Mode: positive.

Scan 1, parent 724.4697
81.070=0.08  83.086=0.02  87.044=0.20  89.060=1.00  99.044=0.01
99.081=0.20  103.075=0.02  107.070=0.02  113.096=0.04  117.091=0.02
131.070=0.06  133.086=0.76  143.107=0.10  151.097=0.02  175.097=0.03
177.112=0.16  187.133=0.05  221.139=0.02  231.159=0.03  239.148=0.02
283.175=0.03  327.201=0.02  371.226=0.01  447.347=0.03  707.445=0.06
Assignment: Ion formula probably C32H70NO16+. (p = 0.59). Eluted at 344 s.
Structure candidates for C32H66O16 [M+NH4]+, most likely first: OCCOCCOCCOCCOCCOCCOCCOCCCCOCCOCCOCCOCCOCCOCCOCCO (in silico), p=11%; CCOCCOCCOCCOCCOCCOCCOCCOCCOCCOCCOCCOCCOCCOCCOCCO, p=4%; none of these, p=85%
Peak assignments: 707.445 = C32H67O16+ loss of NH3; 187.133 = C10H19O3+; 177.112 = C8H17O4+; 143.107 = C8H15O2+; 133.086 = C6H13O3+; 131.070 = C6H11O3+; 99.081 = C6H11O+; 89.060 = C4H9O2+; 87.044 = C4H7O2+; 81.070 = C6H9+

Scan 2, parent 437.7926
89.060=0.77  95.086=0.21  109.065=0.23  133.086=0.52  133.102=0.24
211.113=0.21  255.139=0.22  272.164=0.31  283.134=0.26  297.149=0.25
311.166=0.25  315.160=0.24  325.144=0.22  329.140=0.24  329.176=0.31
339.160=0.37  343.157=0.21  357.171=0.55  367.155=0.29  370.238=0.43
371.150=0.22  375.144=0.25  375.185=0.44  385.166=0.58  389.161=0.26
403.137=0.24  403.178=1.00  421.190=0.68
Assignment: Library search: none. No formula scored well. By mass alone: 133.102 C10H13+, 133.086 C6H13O3+, 109.065 C7H9O+, 95.086 C7H11+, 89.060 C4H9O2+. Often a marker: 133.086 (polyethylene glycol unit), 89.060 (polyethylene glycol unit); isomers are possible. Eluted at 365 s.

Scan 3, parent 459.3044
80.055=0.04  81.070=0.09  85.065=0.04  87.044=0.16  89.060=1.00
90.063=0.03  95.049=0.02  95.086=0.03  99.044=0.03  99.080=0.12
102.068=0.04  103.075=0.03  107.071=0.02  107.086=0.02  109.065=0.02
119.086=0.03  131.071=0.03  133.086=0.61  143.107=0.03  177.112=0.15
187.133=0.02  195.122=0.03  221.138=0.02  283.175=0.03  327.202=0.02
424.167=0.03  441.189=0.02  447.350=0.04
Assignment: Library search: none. No formula scored well. By mass alone: 133.086 C6H13O3+, 99.080 C6H11O+, 89.060 C4H9O2+, 87.044 C4H7O2+, 81.070 C6H9+. Often a marker: 133.086 (polyethylene glycol unit), 89.060 (polyethylene glycol unit); isomers are possible. Eluted at 364 s.

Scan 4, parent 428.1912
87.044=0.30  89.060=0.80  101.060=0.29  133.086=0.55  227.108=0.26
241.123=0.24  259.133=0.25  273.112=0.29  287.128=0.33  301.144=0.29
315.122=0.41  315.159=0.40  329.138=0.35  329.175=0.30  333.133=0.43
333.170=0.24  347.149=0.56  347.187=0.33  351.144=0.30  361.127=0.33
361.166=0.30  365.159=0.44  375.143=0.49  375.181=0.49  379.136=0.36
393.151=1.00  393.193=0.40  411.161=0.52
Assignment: Likely formula C20H26O9 ([M+NH4]+, ion C20H30NO9+). (p = 0.96). Eluted at 364 s.
Peak assignments: 375.143 = C20H23O7+ loss of 2 H2O + NH3; 365.159 = C19H25O7+ loss of CH5NO2; 351.144 = C18H23O7+ loss of C2H7NO2; 347.149 = C19H23O6+ loss of CH7NO3; 333.170 = C19H25O5+ loss of CH5NO4; 333.133 = C18H21O6+ loss of C2H9NO3; 329.138 = C19H21O5+ loss of CH9NO4; 315.159 = C19H23O4+; 315.122 = C18H19O5+; 301.144 = C18H21O4+; 287.128 = C17H19O4+; 259.133 = C16H19O3+; 227.108 = C15H15O2+; 133.086 = C6H13O3+; 101.060 = C5H9O2+; 89.060 = C4H9O2+; 87.044 = C4H7O2+

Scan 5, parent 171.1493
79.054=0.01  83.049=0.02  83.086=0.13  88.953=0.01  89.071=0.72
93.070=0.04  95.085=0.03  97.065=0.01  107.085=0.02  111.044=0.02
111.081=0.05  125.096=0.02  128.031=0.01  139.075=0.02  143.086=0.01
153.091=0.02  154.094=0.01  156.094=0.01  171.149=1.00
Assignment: Likely formula C9H18N2O ([M+H]+, ion C9H19N2O+). (p = 0.89). Eluted at 343 s.
Structure candidates for C9H18N2O [M+H]+, most likely first: 3-Cyclohexyl-1,1-dimethylurea, CN(C)C(=O)NC1CCCCC1, p=18%; 1-Cyclohexyl-3-ethylurea, CCNC(=O)NC1CCCCC1, p=5%; none of these, p=77%
Peak assignments: 171.149 = C9H19N2O+ (precursor); 111.081 = C7H11O+ loss of C2H8N2; 93.070 = C7H9+ loss of C2H10N2O; 89.071 = C3H9N2O+ loss of C6H10; 83.086 = C6H11+ loss of C3H8N2O

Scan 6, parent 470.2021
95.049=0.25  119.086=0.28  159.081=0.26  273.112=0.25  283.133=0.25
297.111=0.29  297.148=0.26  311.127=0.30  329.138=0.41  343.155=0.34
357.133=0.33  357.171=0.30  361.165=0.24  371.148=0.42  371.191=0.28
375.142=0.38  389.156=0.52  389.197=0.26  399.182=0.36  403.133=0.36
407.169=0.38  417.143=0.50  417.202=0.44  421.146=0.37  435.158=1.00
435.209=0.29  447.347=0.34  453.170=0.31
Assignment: Likely formula C22H28O10 ([M+NH4]+, ion C22H32NO10+). (p = 0.91). Eluted at 362 s.
Peak assignments: 407.169 = C21H27O8+ loss of CH5NO2; 371.148 = C21H23O6+ loss of CH9NO4; 361.165 = C20H25O6+; 357.171 = C21H25O5+; 357.133 = C20H21O6+; 343.155 = C20H23O5+; 329.138 = C19H21O5+; 311.127 = C19H19O4+; 297.148 = C19H21O3+; 273.112 = C16H17O4+; 159.081 = C11H11O+; 119.086 = C9H11+; 95.049 = C6H7O+

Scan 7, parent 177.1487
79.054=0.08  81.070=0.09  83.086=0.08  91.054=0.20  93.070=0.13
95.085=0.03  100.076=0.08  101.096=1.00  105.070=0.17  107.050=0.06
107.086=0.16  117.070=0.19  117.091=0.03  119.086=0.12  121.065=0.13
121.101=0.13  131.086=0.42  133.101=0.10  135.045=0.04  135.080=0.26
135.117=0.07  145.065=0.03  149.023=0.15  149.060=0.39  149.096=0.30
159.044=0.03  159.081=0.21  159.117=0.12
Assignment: Likely formula C9H20O3 ([M+H]+, ion C9H21O3+). Eluted at 334 s.

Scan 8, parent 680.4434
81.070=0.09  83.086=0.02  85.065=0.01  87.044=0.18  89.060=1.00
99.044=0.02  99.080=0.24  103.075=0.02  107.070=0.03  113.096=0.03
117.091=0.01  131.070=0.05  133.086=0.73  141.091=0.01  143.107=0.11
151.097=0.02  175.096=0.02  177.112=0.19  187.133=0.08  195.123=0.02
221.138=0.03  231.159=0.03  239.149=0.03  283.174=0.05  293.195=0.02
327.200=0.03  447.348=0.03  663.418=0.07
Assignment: Tentatively OCCOCCOCCOCCOCCOCCOCCCCOCCOCCOCCOCCOCCOCCOCCO or a related isomer (C30H62O15, [M+NH4]+). Likely class: Organooxygen compounds. (p = 0.52). Eluted at 337 s.
Structure candidates for C30H62O15 [M+NH4]+, most likely first: CCOCCOCCOCCOCCOCCOCCOCCOCCOCCOCCOCCOCCOCCOCCO, p=30%; OCCOCCOCCOCCOCCOCCOCCCCOCCOCCOCCOCCOCCOCCOCCO, p=17%; none of these, p=53%
Peak assignments: 663.418 = C30H63O15+ loss of NH3; 283.174 = C12H27O7+; 187.133 = C10H19O3+; 177.112 = C8H17O4+; 143.107 = C8H15O2+; 133.086 = C6H13O3+; 131.070 = C6H11O3+; 99.080 = C6H11O+; 89.060 = C4H9O2+; 87.044 = C4H7O2+; 81.070 = C6H9+

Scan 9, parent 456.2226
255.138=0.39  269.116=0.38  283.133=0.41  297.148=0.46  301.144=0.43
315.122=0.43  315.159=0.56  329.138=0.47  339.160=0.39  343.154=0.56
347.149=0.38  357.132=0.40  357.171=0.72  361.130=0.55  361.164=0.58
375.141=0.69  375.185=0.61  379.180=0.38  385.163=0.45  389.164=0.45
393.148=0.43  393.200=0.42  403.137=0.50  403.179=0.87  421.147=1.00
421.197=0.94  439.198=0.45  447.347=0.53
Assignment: Ion formula C22H34NO9+; adduct and structure open. This scan alone may not settle the call. Eluted at 356 s.

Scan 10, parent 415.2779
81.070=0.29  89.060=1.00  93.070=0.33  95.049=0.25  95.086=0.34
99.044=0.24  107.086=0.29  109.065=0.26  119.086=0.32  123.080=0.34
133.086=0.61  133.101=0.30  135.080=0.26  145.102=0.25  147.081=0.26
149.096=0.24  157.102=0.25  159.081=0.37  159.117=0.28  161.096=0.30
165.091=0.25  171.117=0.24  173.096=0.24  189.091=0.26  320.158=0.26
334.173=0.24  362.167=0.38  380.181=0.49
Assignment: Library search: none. No formula scored well. By mass alone: 171.117 C13H15+, 159.117 C12H15+, 157.102 C12H13+, 149.096 C10H13O+, 145.102 C11H13+, 133.101 C10H13+, 133.086 C6H13O3+, 119.086 C9H11+, 109.065 C7H9O+, 107.086 C8H11+, 99.044 C5H7O2+, 95.086 C7H11+, 95.049 C6H7O+, 93.070 C7H9+, 89.060 C4H9O2+, 81.070 C6H9+. Often a marker: 133.086 (polyethylene glycol unit), 89.060 (polyethylene glycol unit); isomers are possible. Eluted at 360 s.

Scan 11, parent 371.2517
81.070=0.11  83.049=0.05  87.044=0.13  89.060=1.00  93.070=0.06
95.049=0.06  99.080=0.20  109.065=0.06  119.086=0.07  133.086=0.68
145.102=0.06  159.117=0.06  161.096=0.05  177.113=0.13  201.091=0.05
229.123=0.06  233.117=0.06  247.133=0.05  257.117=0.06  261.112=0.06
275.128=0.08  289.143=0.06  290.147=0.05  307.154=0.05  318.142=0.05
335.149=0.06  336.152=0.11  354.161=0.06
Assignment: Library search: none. No formula scored well. By mass alone: 159.117 C12H15+, 145.102 C11H13+, 133.086 C6H13O3+, 119.086 C9H11+, 109.065 C7H9O+, 99.080 C6H11O+, 95.049 C6H7O+, 93.070 C7H9+, 89.060 C4H9O2+, 87.044 C4H7O2+, 83.049 C5H7O+, 81.070 C6H9+. Often a marker: 133.086 (polyethylene glycol unit), 89.060 (polyethylene glycol unit); isomers are possible. Eluted at 344 s.

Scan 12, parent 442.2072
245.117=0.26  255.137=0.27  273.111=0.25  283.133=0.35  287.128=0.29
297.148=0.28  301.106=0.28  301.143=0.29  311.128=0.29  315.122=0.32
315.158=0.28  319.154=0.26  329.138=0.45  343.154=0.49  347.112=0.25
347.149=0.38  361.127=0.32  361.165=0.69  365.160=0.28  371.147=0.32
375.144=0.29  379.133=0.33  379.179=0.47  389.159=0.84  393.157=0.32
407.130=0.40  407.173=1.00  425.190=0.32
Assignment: Likely formula C21H28O9 ([M+NH4]+, ion C21H32NO9+). (p = 0.97). Eluted at 337 s.
Peak assignments: 389.159 = C21H25O7+ loss of 2 H2O + NH3; 375.144 = C20H23O7+ loss of CH9NO2; 365.160 = C19H25O7+ loss of C2H7NO2; 361.165 = C20H25O6+ loss of CH7NO3; 361.127 = C19H21O7+ loss of C2H11NO2; 347.149 = C19H23O6+ loss of C2H9NO3; 347.112 = C18H19O7+ loss of C3H13NO2; 343.154 = C20H23O5+ loss of CH9NO4; 329.138 = C19H21O5+; 319.154 = C18H23O5+; 315.158 = C19H23O4+; 315.122 = C18H19O5+; 311.128 = C19H19O4+; 301.143 = C18H21O4+; 297.148 = C19H21O3+; 283.133 = C18H19O3+; 245.117 = C15H17O3+

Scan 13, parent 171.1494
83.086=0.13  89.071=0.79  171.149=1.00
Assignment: Likely formula C9H18N2O ([M+H]+, ion C9H19N2O+). (p = 0.93). Eluted at 331 s.
Structure candidates for C9H18N2O [M+H]+, most likely first: 2-amino-N-cyclohexylpropanamide, CC(N)C(=O)NC1CCCCC1, p=8%; 2-(methylamino)-N-(1-methylcyclopentyl)acetamide, CNCC(=O)NC1(C)CCCC1, p=4%; 1-Cyclohexyl-3-ethylurea, CCNC(=O)NC1CCCCC1, p=4%; none of these, p=84%
Peak assignments: 171.149 = C9H19N2O+ (precursor); 89.071 = C3H9N2O+ loss of C6H10; 83.086 = C6H11+ loss of C3H8N2O

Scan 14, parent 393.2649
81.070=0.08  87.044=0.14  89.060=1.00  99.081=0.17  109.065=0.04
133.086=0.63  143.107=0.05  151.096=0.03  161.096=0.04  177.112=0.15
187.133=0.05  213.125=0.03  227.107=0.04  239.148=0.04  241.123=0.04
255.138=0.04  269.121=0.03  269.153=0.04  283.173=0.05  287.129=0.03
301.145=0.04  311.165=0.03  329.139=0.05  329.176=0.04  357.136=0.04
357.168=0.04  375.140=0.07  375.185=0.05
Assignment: Ion formula probably C23H37O5+. (p = 0.70). Eluted at 350 s.
Peak assignments: 187.133 = C10H19O3+; 143.107 = C8H15O2+; 99.081 = C6H11O+; 87.044 = C4H7O2+; 81.070 = C6H9+

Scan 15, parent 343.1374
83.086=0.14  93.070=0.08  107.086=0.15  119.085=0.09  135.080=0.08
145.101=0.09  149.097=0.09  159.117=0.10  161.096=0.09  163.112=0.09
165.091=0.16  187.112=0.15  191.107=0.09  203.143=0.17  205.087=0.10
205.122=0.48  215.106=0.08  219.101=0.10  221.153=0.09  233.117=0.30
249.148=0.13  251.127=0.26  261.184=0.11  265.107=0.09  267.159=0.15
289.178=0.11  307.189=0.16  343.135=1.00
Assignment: Likely formula C14H24O8 ([M+Na]+, ion C14H24NaO8+). This scan alone may not settle the call. (p = 0.89). Eluted at 340 s.
Peak assignments: 343.135 = C14H24NaO8+ (precursor); 265.107 = C14H17O5+ loss of H7NaO3; 251.127 = C14H19O4+ loss of H5NaO4; 219.101 = C13H15O3+; 205.122 = C13H17O2+; 205.087 = C12H13O3+; 191.107 = C12H15O2+; 187.112 = C13H15O+; 165.091 = C10H13O2+; 163.112 = C11H15O+; 161.096 = C11H13O+; 159.117 = C12H15+; 149.097 = C10H13O+; 145.101 = C11H13+; 135.080 = C9H11O+; 119.085 = C9H11+; 107.086 = C8H11+; 93.070 = C7H9+; 83.086 = C6H11+

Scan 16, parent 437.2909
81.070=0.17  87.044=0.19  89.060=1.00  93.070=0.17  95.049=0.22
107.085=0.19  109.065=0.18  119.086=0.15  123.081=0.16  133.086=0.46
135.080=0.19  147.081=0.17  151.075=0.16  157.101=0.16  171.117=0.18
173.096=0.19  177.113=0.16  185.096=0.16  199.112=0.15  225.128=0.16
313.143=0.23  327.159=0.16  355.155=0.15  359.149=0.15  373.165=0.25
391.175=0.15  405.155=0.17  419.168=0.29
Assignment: Likely formula C25H40O6 ([M+H]+, ion C25H41O6+). (p = 0.77). Eluted at 365 s.
Peak assignments: 225.128 = C16H17O+; 199.112 = C14H15O+; 185.096 = C13H13O+; 173.096 = C12H13O+; 171.117 = C13H15+; 157.101 = C12H13+; 151.075 = C9H11O2+; 147.081 = C10H11O+; 135.080 = C9H11O+; 123.081 = C8H11O+; 119.086 = C9H11+; 109.065 = C7H9O+; 107.085 = C8H11+; 95.049 = C6H7O+; 93.070 = C7H9+; 87.044 = C4H7O2+; 81.070 = C6H9+

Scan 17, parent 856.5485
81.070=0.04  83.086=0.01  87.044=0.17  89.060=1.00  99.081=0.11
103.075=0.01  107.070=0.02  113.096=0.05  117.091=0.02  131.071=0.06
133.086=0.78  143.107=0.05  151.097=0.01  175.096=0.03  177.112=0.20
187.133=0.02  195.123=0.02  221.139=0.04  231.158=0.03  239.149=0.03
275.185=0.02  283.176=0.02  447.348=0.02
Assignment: Ion formula probably C38H82NO19+. Likely class: Organooxygen compounds. (p = 0.66). Eluted at 363 s.
Structure candidates for C38H78O19 [M+NH4]+, most likely first: CCC(CO)(COCCOCCOCCOCCOCCOCCOCCOCCO)COCCOCCOCCOCCOCCOCCOCCOCCO (in silico), p=8%; OCCOCCOCCOCCOCCOCCOCCOCCOCCCCOCCOCCOCCOCCOCCOCCOCCOCCOCCO, p=4%; none of these, p=88%
Peak assignments: 177.112 = C8H17O4+; 143.107 = C8H15O2+; 133.086 = C6H13O3+; 131.071 = C6H11O3+; 113.096 = C7H13O+; 99.081 = C6H11O+; 89.060 = C4H9O2+; 87.044 = C4H7O2+

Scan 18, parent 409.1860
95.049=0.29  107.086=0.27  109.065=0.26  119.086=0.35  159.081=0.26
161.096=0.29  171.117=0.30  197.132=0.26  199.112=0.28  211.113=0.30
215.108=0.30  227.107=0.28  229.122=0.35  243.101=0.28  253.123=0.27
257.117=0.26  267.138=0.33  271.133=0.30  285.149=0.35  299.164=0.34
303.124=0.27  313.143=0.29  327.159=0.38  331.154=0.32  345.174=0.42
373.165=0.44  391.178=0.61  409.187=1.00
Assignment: Ion formula probably C21H29O8+. Likely class: Prenol lipids. (p = 0.77). Eluted at 351 s.
Peak assignments: 409.187 = C21H29O8+ (precursor); 373.165 = C21H25O6+ loss of 2 H2O; 331.154 = C19H23O5+ loss of C2H6O3; 327.159 = C20H23O4+ loss of CH6O4; 313.143 = C19H21O4+ loss of C2H8O4; 303.124 = C17H19O5+; 299.164 = C19H23O3+; 285.149 = C18H21O3+; 271.133 = C17H19O3+; 267.138 = C18H19O2+; 257.117 = C16H17O3+; 229.122 = C15H17O2+; 227.107 = C15H15O2+; 215.108 = C14H15O2+; 199.112 = C14H15O+; 197.132 = C15H17+; 171.117 = C13H15+; 161.096 = C11H13O+; 159.081 = C11H11O+; 119.086 = C9H11+; 109.065 = C7H9O+; 107.086 = C8H11+; 95.049 = C6H7O+

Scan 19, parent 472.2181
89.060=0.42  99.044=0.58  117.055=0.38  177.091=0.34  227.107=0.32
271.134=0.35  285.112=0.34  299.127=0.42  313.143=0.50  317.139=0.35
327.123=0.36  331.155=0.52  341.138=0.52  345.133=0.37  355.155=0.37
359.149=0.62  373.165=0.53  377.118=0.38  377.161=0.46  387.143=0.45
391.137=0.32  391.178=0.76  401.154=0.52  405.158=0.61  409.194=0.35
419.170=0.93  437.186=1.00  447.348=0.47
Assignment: Ion formula C22H34NO10+; adduct and structure open. (p = 0.99). Eluted at 345 s.
Peak assignments: 419.170 = C22H27O8+ loss of 2 H2O + NH3; 387.143 = C21H23O7+ loss of CH11NO3; 377.161 = C20H25O7+ loss of C2H9NO3; 373.165 = C21H25O6+ loss of CH9NO4; 359.149 = C20H23O6+; 355.155 = C21H23O5+; 345.133 = C19H21O6+; 341.138 = C20H21O5+; 331.155 = C19H23O5+; 327.123 = C19H19O5+; 313.143 = C19H21O4+; 227.107 = C15H15O2+; 177.091 = C11H13O2+; 117.055 = C5H9O3+; 99.044 = C5H7O2+; 89.060 = C4H9O2+

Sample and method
Study organism: Coral reef
Study design: Exudates released by coral reef primary producers (two corals and three algal types) from Mo'orea were profiled by untargeted LC-MS/MS in incubation experiments. The design compares producer incubations with control seawater aquaria, in day and night incubations.
Sample metadata: material: seawater exudate (dissolved organic matter); setting: coral reef, Mo'orea (mesocosm incubation)
Title: IIN - Coral Reef Metabolites Moorea
Keywords: GNPS, iin, coral reef, Moorea
